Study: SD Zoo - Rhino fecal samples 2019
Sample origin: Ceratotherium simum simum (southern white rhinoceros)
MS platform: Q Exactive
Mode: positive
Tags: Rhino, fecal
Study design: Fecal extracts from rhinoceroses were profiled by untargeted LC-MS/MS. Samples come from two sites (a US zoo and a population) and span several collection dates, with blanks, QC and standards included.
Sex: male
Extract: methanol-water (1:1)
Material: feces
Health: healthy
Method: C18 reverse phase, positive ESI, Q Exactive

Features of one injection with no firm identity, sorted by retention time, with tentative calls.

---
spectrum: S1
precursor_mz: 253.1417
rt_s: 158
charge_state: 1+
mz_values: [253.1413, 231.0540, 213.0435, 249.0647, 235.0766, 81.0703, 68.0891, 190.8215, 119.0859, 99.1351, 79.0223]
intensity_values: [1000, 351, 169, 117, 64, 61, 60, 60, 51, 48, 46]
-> Low-mass fragments fit 81.0703 C6H9+. No confident formula. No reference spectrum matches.

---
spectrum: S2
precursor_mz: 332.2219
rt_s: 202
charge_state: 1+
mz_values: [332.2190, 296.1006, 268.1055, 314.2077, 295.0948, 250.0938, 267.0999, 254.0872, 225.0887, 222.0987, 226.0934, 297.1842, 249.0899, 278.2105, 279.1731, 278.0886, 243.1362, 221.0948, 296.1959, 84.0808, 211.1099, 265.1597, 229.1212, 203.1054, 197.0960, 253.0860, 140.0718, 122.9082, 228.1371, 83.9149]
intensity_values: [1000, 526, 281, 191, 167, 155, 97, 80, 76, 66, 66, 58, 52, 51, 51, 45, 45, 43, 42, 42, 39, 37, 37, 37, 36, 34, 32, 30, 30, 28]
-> Losses from the precursor: H2O + NH3 to 297.1842. Low-mass fragments fit 84.0808 C5H10N+. No confident formula. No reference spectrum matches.

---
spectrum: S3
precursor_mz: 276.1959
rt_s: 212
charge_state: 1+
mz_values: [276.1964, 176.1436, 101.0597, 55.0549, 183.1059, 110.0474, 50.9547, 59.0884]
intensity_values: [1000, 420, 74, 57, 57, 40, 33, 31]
label: ["C17H26NO2+ (precursor)", "C12H18N+", "C5H9O2+", "C4H7+", null, null, null, null]
-> Ion formula probably C17H26NO2+. (p = 0.79)

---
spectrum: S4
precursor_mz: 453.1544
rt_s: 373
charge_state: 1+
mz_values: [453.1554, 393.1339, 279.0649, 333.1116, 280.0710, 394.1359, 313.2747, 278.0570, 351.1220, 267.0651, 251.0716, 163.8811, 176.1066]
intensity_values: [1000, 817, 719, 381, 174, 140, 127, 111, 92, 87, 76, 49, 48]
label: ["C25H25O8+ (precursor)", "C23H21O6+", "C17H11O4+", "C21H17O4+", null, null, null, "C17H10O4+•", "C21H19O5+", "C16H11O4+", null, null, null]
-> C25H25O8+; most likely C25H24O8 as [M+H]+. No structure assigned. Likely class: Flavonoids. (p = 0.71)
